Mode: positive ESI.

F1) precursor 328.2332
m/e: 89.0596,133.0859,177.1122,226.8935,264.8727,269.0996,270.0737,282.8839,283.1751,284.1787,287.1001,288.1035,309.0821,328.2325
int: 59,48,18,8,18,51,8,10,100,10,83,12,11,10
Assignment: [M+NH4]+ of C14H30O7; best candidate, uncertain: CCOCCOCCOCCOCCOCCOCCO. Likely class: Organooxygen compounds. This scan alone may not settle the call. Estimated probability 0.57. Eluted at 2.5 min.
Structure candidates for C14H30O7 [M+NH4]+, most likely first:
CCOCCOCCOCCOCCOCCOCCO, p=0.57
not listed, p=0.43
Peak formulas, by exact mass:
89.0596 C4H9O2+
133.0859 C6H13O3+
177.1122 C8H17O4+
283.1751 C12H27O7+ (loss of C2H7N)
328.2325 precursor

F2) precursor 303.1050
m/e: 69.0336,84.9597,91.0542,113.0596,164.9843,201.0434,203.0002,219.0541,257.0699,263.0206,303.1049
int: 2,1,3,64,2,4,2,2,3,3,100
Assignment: Formula candidates: C11H20NaO8+ (41% of fragment height). Low-mass fragments fit 113.0596 C6H9O2+. Eluted at 2.5 min.

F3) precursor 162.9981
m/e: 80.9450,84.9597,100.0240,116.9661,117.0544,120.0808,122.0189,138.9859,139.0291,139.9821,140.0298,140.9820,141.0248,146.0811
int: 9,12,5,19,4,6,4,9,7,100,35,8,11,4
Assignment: Reads as inorganic or metal-containing ion. Estimated probability 0.80. Eluted at 2.5 min.

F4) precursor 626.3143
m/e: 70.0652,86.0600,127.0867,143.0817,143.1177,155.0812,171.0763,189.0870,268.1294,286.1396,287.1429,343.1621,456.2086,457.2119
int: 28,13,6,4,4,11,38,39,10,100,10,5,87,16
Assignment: Best ion formula, uncertain: C27H44N7O10+. Estimated probability 0.66. Eluted at 2.5 min.
Peak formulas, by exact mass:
70.0652 C4H8N+
86.0600 C4H8NO+
127.0867 C6H11N2O+
143.0817 C6H11N2O2+
143.1177 C7H15N2O+
155.0812 C7H11N2O2+
171.0763 C7H11N2O3+
189.0870 C7H13N2O4+
286.1396 C12H20N3O5+
456.2086 C19H30N5O8+

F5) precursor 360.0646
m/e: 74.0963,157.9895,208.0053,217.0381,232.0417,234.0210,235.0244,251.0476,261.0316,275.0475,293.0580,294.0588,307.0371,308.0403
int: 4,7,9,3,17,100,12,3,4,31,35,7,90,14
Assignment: Likely iron adduct ion: FeC15H18N3O4+. Estimated probability 0.63. Eluted at 2.5 min.

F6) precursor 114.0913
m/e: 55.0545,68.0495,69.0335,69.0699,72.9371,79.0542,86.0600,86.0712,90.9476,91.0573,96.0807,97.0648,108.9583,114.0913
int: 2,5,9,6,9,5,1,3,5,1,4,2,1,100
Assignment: C6H12NO+; most likely C6H11NO as [M+H]+. No structure assigned. Estimated probability 0.77. Eluted at 2.5 min.
Structure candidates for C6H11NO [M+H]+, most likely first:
Caprolactam, OC1=NCCCCC1, p=0.25
3-iminohexan-2-one, CCCC(=N)C(C)=O, p=0.05
not listed, p=0.70
Peak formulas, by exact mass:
55.0545 C4H7+ (loss of C2H5NO)
68.0495 C4H6N+ (loss of C2H6O)
69.0335 C4H5O+ (loss of C2H7N)
69.0699 C5H9+ (loss of CH3NO)
79.0542 C6H7+ (loss of H2O + NH3)
86.0600 C4H8NO+ (loss of C2H4)
96.0807 C6H10N+ (loss of H2O)
97.0648 C6H9O+ (loss of NH3)
114.0913 precursor

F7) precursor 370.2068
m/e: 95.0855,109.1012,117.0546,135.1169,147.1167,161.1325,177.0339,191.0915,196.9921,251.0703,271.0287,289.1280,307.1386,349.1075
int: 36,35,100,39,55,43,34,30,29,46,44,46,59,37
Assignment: Best ion formula, uncertain: C15H32NO9+. The call may need more than this one scan. Estimated probability 0.63. Eluted at 2.5 min.
Peak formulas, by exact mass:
95.0855 C7H11+
109.1012 C8H13+
117.0546 C5H9O3+
135.1169 C10H15+
147.1167 C11H15+
161.1325 C12H17+
191.0915 C8H15O5+
196.9921 C4H5O9+
289.1280 C13H21O7+ (loss of C2H11NO2)
307.1386 C13H23O8+ (loss of C2H9NO)

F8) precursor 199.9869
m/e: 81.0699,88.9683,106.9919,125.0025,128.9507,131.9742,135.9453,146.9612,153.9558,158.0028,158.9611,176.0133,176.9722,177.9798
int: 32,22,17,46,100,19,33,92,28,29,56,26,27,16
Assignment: Likely iron adduct ion: FeC5H8N2O3+. Estimated probability 0.95. Eluted at 2.7 min.

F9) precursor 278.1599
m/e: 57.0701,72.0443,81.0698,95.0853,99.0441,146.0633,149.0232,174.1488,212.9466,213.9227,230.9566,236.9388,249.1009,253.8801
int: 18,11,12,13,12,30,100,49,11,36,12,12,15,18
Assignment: Best ion formula, uncertain: C12H24NO6+. This ion alone may not settle the call. Estimated probability 0.53. Eluted at 2.7 min.
Peak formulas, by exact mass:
57.0701 C4H9+
72.0443 C3H6NO+
81.0698 C6H9+
95.0853 C7H11+
99.0441 C5H7O2+
149.0232 C8H5O3+
174.1488 C9H20NO2+

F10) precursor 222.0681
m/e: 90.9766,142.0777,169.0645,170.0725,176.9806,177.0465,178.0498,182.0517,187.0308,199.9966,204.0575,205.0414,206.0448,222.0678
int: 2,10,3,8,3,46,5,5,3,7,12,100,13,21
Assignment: Likely Dehydronorketamine, NC1(c2ccccc2Cl)CCC=CC1=O (C12H12ClNO, [M+H]+). Likely class: Benzene and substituted derivatives. Estimated probability 0.74. Eluted at 2.7 min.
Structure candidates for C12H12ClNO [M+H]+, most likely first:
Dehydronorketamine, NC1(c2ccccc2Cl)CCC=CC1=O, p=0.74
not listed, p=0.26
Peak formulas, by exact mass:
177.0465 C11H10Cl+ (loss of CH3NO)
204.0575 C12H11ClN+ (loss of H2O)
205.0414 C12H10ClO+ (loss of NH3)
222.0678 precursor

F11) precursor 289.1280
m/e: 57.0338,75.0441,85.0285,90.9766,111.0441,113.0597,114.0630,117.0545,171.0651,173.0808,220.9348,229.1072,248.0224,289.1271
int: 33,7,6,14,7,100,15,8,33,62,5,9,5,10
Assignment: Best ion formula, uncertain: C13H21O7+. Estimated probability 0.69. Eluted at 2.7 min.
Peak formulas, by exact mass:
57.0338 C3H5O+
75.0441 C3H7O2+
85.0285 C4H5O2+
111.0441 C6H7O2+
113.0597 C6H9O2+
117.0545 C5H9O3+
171.0651 C8H11O4+
173.0808 C8H13O4+
229.1072 C11H17O5+ (loss of C2H4O2)
289.1271 precursor

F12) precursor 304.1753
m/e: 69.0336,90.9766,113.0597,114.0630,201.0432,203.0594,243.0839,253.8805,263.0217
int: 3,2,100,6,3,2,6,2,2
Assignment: Likely C=C(C)C(=O)OCCOCCOCCOC(=O)C(=C)C (C14H22O6, [M+NH4]+). This scan alone may not settle the call. Estimated probability 0.71. Eluted at 2.7 min.
Structure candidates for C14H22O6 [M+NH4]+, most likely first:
C=C(C)C(=O)OCCOCCOCCOC(=O)C(=C)C, p=0.71
not listed, p=0.29
Peak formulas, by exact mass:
113.0597 C6H9O2+

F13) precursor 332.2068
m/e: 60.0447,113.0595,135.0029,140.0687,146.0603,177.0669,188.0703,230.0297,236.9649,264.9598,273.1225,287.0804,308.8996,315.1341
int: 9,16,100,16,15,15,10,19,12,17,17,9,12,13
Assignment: Low-mass fragments fit 113.0595 C6H9O2+, 60.0447 C2H6NO+. Eluted at 2.7 min.

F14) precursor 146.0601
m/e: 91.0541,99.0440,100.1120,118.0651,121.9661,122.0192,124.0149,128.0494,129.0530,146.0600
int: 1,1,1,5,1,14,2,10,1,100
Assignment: Composition C9H8NO+; not identified further. Eluted at 2.7 min.

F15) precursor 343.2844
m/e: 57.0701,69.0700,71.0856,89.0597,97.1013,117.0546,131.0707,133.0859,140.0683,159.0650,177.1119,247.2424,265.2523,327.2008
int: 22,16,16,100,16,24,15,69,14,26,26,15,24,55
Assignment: Tentatively 9-acetyloxyoctadecanoic acid, CCCCCCCCCC(CCCCCCCC(=O)O)OC(C)=O or a related isomer (C20H38O4, [M+H]+). Estimated probability 0.50. Eluted at 2.8 min.
Structure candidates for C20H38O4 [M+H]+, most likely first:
9-acetyloxyoctadecanoic acid, CCCCCCCCCC(CCCCCCCC(=O)O)OC(C)=O, p=0.10
10-acetyloxyoctadecanoic acid, CCCCCCCCC(CCCCCCCCC(=O)O)OC(C)=O, p=0.05
8-acetyloxyoctadecanoic acid, CCCCCCCCCCC(CCCCCCC(=O)O)OC(C)=O, p=0.04
not listed, p=0.81
Peak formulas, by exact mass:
57.0701 C4H9+
69.0700 C5H9+
71.0856 C5H11+
97.1013 C7H13+
117.0546 C5H9O3+
131.0707 C6H11O3+
159.0650 C7H11O4+
247.2424 C18H31+ (loss of C2H8O4)
265.2523 C18H33O+ (loss of C2H6O3)

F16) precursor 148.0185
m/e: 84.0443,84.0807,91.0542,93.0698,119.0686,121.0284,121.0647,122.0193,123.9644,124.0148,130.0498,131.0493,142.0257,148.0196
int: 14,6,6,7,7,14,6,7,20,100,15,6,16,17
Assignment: Not annotated. Eluted at 2.8 min.

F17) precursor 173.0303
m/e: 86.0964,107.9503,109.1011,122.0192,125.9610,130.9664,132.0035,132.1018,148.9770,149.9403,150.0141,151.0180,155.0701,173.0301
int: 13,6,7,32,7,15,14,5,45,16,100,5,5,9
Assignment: No annotation. Eluted at 2.8 min.

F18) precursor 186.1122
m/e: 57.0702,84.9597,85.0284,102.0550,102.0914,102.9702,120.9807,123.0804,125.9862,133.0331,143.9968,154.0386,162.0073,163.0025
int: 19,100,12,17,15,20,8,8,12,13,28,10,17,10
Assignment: Best ion formula, uncertain: C9H16NO3+. The call may need more than this one scan. Much of the strong signal is not assigned to this ion. Eluted at 2.8 min.

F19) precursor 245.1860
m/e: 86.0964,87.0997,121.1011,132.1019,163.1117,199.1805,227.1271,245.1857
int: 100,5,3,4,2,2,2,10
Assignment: Tentatively H-Leu-Ile-OH, CCC(C)C(NC(=O)C(N)CC(C)C)C(=O)O or a related isomer (C12H24N2O3, [M+H]+). Estimated probability 0.51. Eluted at 2.8 min.
Structure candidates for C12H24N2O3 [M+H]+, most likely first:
Isoleucylisoleucine, CCC(C)C(N)C(=O)NC(C(=O)O)C(C)CC, p=0.06
Leucylleucine, CC(C)CC(N)C(=O)NC(CC(C)C)C(=O)O, p=0.05
H-Leu-Ile-OH, CCC(C)C(NC(=O)C(N)CC(C)C)C(=O)O, p=0.05
H-Ile-Leu-OH, CCC(C)C(N)C(=O)NC(CC(C)C)C(=O)O, p=0.04
not listed, p=0.80
Peak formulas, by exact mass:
86.0964 C5H12N+
132.1019 C6H14NO2+
245.1857 precursor

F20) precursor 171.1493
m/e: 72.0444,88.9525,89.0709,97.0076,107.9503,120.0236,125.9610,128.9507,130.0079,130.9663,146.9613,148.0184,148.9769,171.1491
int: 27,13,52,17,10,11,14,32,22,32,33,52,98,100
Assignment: Best ion formula, uncertain: C9H19N2O+. Much of the strong signal is not assigned to this ion. Eluted at 2.8 min.

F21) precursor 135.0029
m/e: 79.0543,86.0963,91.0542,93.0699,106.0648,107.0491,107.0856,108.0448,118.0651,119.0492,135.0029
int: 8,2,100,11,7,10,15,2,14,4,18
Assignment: No confident match or formula. Eluted at 2.9 min.

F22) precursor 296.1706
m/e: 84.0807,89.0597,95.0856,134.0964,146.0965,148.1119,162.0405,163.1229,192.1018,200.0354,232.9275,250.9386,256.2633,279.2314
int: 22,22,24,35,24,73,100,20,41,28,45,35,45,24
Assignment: Low-mass fragments fit 163.1229 C10H15N2+, 95.0856 C7H11+, 89.0597 C4H9O2+, 84.0807 C5H10N+. Eluted at 2.9 min.

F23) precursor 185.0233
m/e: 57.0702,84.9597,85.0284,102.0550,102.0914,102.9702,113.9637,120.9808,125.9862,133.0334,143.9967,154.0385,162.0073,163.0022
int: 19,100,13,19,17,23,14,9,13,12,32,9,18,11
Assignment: Unknown. Eluted at 2.9 min.

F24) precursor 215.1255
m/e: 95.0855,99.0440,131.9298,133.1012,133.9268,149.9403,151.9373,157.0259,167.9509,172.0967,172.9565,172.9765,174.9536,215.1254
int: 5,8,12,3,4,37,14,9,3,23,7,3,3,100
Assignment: Best ion formula, uncertain: C9H20NaO4+. The call may need more than this one scan. Eluted at 2.9 min.

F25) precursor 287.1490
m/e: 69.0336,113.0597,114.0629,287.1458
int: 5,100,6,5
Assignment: Tentatively C=C(C)C(=O)OCCOCCOCCOC(=O)C(=C)C or a related isomer (C14H22O6, [M+H]+). Estimated probability 0.52. Eluted at 2.9 min.
Structure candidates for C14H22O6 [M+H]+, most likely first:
C=C(C)C(=O)OCCOCCOCCOC(=O)C(=C)C, p=0.40
not listed, p=0.60
Peak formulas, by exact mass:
69.0336 C4H5O+
113.0597 C6H9O2+
287.1458 precursor

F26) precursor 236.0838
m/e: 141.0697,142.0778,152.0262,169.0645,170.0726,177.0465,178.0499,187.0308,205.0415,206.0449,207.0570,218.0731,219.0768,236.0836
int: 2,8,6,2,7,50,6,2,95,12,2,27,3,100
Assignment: [M+H]+ of C13H14ClNO; best candidate, uncertain: 6-(2-chlorophenyl)-6-(methylamino)cyclohex-2-en-1-one, CNC1(c2ccccc2Cl)CCC=CC1=O. Likely class: Benzene and substituted derivatives. Estimated probability 0.53. Eluted at 3.0 min.
Structure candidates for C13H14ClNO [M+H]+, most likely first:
6-(2-chlorophenyl)-6-(methylamino)cyclohex-2-en-1-one, CNC1(c2ccccc2Cl)CCC=CC1=O, p=0.53
not listed, p=0.47
Peak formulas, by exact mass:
152.0262 C8H7ClN+ (loss of C5H8O)
170.0726 C9H13ClN+ (loss of C4H2O)
177.0465 C11H10Cl+ (loss of C2H5NO)
205.0415 C12H10ClO+ (loss of CH5N)
218.0731 C13H13ClN+ (loss of H2O)
236.0836 precursor

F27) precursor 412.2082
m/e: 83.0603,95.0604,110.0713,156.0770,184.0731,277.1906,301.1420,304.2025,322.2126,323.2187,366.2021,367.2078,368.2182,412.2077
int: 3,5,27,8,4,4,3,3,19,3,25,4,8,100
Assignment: Formula candidates: C19H30N3O7+ (86% of fragment height). Top candidate: [M+H]+ of C19H29N3O7. Under C19H30N3O7+: peaks explained: 368.2182 C18H30N3O5+, 366.2021 C18H28N3O5+, 322.2126 C17H28N3O3+, 304.2025 C17H26N3O2+, 277.1906 C16H25N2O2+, 156.0770 C6H10N3O2+, 110.0713 C5H8N3+, 95.0604 C5H7N2+, 83.0603 C4H7N2+. Losses from the precursor: CO2 to 368.2182, CH2O2 to 366.2021. Eluted at 3.0 min.

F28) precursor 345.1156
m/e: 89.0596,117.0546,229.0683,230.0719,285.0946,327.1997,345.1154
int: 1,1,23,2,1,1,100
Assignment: Formula candidates: C19H21O4S+ (92% of fragment height). Top candidate: [M+H]+ of C19H20O4S. Under C19H21O4S+: fragments: 285.0946 C17H17O2S+, 229.0683 C14H13OS+, 117.0546 C5H9O3+. Eluted at 3.0 min.

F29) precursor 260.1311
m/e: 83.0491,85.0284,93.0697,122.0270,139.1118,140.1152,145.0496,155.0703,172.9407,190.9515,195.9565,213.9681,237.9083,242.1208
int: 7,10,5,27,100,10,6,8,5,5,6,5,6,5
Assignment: C12H22NO3S+; most likely C12H21NO3S as [M+H]+. No structure assigned. Likely class: Carboxylic acids and derivatives. Estimated probability 0.71. Eluted at 3.0 min.
Peak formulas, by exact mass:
83.0491 C5H7O+
85.0284 C4H5O2+
93.0697 C7H9+
122.0270 C3H8NO2S+
139.1118 C9H15O+
155.0703 C8H11O3+
242.1208 C12H20NO2S+ (loss of H2O)

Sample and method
Species: Baboon
Mass spectrometer: Q Exactive
Preparation in this study: Polar C18 column, positive polarity, Q Exactive Plus, data-dependent MS2.
Study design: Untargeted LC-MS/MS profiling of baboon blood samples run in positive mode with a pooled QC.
Sample: method: Polar C18, positive polarity, Q Exactive Plus, ddMS2; material: blood
Data set: UTEP Baboon Blood Polar-C18 Positive-Polarity QExactivePlus ddMS2
Accession: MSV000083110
